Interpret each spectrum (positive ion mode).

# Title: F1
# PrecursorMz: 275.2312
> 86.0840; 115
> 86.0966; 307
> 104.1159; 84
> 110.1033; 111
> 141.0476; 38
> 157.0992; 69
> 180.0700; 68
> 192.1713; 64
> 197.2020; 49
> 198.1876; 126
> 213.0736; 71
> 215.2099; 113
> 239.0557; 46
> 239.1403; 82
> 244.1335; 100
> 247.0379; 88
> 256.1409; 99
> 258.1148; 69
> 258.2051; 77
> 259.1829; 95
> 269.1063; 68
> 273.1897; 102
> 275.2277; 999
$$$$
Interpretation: Losses from the precursor: NH3 to 258.2051, C2H4O2 to 215.2099. By mass alone: 86.0966 C5H12N+. Possible markers: 86.0966 (leucine or isoleucine immonium). Candidate ion formulas, none certain: C14H31N2O3+ (score 0.35, explains 34%). Observed at 78 s.

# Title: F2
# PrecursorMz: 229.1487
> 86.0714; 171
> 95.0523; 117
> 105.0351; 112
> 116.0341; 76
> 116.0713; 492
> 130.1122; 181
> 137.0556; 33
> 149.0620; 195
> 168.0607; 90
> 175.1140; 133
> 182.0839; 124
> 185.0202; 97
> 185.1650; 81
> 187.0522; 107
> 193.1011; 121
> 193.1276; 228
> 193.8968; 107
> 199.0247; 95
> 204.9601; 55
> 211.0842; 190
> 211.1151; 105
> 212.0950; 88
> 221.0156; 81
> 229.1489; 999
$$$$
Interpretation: Losses from the precursor: 2 H2O to 193.1276. Observed at 86 s.

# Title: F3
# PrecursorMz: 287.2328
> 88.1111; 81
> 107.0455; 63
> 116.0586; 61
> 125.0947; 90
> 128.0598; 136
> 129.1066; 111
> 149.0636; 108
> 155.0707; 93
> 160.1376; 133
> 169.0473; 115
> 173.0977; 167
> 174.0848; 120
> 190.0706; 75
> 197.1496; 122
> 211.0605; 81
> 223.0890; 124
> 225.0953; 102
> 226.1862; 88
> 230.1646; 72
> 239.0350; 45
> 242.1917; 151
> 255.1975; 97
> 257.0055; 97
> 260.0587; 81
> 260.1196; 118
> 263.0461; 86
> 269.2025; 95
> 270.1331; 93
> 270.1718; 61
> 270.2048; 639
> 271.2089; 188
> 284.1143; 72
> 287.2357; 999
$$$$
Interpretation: Candidate ion formulas, none certain: C15H31N2O3+ (score 0.53, explains 28%). If right, neutral C15H30N2O3, [M+H]+. Assuming C15H31N2O3+: fragment formulas: 270.2048 C15H28NO3+, 155.0707 C8H11O3+, 125.0947 C8H13O+, 107.0455 C2H7N2O3+, 88.1111 C5H14N+. Observed at 97 s.

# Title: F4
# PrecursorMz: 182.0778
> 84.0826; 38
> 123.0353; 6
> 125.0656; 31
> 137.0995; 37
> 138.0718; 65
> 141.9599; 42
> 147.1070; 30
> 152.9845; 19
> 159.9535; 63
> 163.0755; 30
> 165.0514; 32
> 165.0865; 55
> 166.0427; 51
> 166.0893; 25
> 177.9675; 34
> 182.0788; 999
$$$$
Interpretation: Best ion formula, uncertain: C7H13NNaO3+. Another ion of the same compound would help confirm this. Observed at 102 s.

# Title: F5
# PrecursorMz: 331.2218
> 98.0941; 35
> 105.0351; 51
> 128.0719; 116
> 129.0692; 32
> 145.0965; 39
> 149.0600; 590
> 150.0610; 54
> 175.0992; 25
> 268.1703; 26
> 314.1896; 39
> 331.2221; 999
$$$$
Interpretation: Candidate ion formulas, none certain: C16H31N2O5+ (score 0.27, explains 63%). Observed at 117 s.

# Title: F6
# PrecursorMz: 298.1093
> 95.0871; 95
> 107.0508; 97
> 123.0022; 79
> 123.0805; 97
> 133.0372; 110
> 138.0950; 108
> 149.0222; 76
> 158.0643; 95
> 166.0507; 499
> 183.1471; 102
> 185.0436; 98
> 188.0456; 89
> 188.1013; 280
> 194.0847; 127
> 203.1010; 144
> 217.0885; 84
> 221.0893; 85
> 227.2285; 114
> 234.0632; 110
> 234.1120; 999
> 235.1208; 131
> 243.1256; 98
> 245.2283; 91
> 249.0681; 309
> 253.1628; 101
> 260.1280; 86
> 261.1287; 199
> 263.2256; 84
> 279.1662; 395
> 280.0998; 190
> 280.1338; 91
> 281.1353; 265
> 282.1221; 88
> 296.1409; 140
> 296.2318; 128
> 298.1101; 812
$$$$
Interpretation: Losses from the precursor: H2O to 280.0998. By mass alone: 95.0871 C7H11+. Observed at 158 s.

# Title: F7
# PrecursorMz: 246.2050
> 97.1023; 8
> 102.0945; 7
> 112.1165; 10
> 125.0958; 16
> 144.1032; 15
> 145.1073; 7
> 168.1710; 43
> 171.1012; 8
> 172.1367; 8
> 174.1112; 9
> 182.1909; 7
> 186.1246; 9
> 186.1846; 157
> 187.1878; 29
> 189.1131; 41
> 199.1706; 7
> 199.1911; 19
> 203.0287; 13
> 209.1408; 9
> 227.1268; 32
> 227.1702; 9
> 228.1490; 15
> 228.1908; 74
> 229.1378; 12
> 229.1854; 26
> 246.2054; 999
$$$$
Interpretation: Likely formula C13H27NO3 ([M+H]+, ion C13H28NO3+). Observed at 181 s.

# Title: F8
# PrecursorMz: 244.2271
> 182.1680; 49
> 200.1985; 42
> 226.2152; 999 = C14H28NO+ loss of H2O
> 227.2219; 213
> 244.2262; 109 = C14H30NO2+ precursor
$$$$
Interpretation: Likely formula C14H29NO2 ([M+H]+, ion C14H30NO2+). (p = 0.84). Observed at 215 s.
Chance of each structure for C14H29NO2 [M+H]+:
3-dehydrotetradecasphinganine, CCCCCCCCCCCC(=O)C(N)CO, p=0.12
other, p=0.88

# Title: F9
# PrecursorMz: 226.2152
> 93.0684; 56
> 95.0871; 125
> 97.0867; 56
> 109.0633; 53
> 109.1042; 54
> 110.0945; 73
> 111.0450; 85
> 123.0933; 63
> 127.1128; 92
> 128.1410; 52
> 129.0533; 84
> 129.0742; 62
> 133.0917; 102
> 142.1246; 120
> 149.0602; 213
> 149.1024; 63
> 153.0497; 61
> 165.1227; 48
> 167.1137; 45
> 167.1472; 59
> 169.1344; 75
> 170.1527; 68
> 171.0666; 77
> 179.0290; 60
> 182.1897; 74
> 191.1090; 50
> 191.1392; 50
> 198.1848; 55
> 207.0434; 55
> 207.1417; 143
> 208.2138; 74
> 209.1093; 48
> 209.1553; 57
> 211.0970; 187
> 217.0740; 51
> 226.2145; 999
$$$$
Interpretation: Best ion formula, uncertain: C14H28NO+. Another ion of the same compound would help confirm this. Observed at 216 s.

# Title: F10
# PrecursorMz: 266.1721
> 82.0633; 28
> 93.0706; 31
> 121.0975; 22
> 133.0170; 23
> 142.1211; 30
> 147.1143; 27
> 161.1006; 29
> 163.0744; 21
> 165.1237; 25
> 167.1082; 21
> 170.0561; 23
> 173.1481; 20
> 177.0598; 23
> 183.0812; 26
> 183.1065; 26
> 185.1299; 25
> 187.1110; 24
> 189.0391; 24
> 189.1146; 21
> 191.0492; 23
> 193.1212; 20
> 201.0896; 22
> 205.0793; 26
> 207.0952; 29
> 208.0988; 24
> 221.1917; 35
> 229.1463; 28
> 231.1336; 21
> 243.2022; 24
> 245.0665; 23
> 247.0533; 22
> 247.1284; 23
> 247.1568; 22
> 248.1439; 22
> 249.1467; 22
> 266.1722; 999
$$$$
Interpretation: Best ion formula, uncertain: C15H24NO3+. This scan alone may not settle the call. Observed at 224 s.

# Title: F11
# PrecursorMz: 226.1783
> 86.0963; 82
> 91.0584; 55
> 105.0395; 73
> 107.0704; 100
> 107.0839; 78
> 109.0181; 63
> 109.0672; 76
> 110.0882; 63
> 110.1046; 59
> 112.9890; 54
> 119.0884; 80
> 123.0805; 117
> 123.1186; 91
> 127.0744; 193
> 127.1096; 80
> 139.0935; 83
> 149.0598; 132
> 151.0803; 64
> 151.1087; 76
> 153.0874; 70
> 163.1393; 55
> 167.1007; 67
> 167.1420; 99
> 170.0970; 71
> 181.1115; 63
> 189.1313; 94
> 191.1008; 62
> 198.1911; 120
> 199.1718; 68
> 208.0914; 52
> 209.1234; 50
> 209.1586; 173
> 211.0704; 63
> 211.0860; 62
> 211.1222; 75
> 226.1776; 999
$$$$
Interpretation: Best ion formula, uncertain: C13H24NO2+. This scan alone may not settle the call. Observed at 229 s.

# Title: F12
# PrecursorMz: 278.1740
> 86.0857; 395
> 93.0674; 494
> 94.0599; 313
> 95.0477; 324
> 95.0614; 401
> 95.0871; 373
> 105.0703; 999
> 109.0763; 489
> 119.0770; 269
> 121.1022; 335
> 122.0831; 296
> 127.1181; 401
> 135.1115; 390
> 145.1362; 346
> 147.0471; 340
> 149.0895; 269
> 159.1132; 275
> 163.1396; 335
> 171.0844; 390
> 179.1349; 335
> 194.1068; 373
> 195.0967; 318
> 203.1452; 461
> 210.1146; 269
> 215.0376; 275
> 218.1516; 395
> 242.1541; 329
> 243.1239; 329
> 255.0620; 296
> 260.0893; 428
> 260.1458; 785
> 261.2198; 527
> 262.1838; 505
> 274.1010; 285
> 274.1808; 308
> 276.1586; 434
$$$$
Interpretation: Losses from the precursor: 2 H2O to 242.1541, C2H4O2 to 218.1516. By mass alone: 121.1022 C9H13+, 105.0703 C8H9+, 95.0871 C7H11+. Observed at 233 s.

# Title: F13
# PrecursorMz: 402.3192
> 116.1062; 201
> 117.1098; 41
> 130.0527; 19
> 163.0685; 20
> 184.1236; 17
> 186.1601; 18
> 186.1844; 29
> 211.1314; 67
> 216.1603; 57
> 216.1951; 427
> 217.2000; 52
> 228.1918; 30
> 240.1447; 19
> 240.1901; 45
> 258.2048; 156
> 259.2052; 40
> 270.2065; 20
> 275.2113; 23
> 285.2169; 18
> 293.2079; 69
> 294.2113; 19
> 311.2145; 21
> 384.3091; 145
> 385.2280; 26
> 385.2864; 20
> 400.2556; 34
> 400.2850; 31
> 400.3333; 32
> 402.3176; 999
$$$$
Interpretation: Losses from the precursor: H2O to 384.3091. Candidate ion formulas, none certain: C22H44NO5+ (score 0.91, explains 57%). If right, neutral C22H43NO5, [M+H]+. Assuming C22H44NO5+: main product ions: 384.3091 C22H42NO4+, 270.2065 C15H28NO3+, 258.2048 C14H28NO3+, 216.1951 C12H26NO2+, 216.1603 C11H22NO3+, 211.1314 C12H19O3+, 186.1844 C11H24NO+, 116.1062 C6H14NO+. Observed at 241 s.

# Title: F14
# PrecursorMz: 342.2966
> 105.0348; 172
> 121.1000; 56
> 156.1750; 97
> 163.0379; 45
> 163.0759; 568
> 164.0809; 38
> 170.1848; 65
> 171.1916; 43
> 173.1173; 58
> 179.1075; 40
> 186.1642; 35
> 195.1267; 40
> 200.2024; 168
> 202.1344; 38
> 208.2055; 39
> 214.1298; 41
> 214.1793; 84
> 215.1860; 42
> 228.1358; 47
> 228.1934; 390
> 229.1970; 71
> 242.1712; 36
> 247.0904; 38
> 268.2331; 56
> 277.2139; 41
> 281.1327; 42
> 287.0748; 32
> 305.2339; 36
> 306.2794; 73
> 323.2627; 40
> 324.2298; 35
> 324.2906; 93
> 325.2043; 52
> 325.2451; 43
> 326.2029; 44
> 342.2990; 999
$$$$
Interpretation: By mass alone: 156.1750 C10H22N+. Candidate ion formulas, none certain: C20H40NO3+ (score 0.46, explains 71%). Observed at 260 s.

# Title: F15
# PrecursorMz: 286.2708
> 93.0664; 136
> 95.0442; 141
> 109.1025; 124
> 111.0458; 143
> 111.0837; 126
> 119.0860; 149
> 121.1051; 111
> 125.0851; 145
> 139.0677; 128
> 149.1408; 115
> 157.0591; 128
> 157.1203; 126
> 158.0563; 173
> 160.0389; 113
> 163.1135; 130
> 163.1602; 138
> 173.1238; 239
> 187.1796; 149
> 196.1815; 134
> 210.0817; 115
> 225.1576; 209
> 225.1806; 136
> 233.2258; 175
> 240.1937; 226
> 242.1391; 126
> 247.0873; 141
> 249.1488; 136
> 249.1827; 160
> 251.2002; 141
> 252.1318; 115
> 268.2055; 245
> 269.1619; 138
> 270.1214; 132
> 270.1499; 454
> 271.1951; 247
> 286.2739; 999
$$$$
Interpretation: Unassigned. Observed at 269 s.

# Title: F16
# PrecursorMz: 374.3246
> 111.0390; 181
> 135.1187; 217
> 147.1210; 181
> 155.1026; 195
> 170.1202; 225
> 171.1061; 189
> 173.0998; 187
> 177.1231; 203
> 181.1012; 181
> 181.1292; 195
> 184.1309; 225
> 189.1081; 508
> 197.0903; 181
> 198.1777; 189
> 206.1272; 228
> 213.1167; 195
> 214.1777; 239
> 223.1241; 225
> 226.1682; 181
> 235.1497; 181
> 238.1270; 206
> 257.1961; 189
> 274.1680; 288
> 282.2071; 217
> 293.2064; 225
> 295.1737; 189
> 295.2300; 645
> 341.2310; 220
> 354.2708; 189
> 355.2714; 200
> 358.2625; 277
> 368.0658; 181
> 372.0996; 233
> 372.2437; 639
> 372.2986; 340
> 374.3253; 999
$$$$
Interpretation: Best ion formula, uncertain: C21H44NO4+. This scan alone may not settle the call. Some main peaks are unassigned, so the spectrum may be mixed. Observed at 274 s.

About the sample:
Sample origin: Homo sapiens
Instrument: maXis
Preparation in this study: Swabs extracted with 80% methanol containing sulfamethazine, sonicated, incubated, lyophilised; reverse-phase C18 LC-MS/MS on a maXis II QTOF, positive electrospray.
Sample metadata: material: skin swab; method: reverse phase C18, positive ESI, maXis II; extract: 80% methanol; clinical group: deceased; treatment: decomposition of donor body outdoors
Dataset: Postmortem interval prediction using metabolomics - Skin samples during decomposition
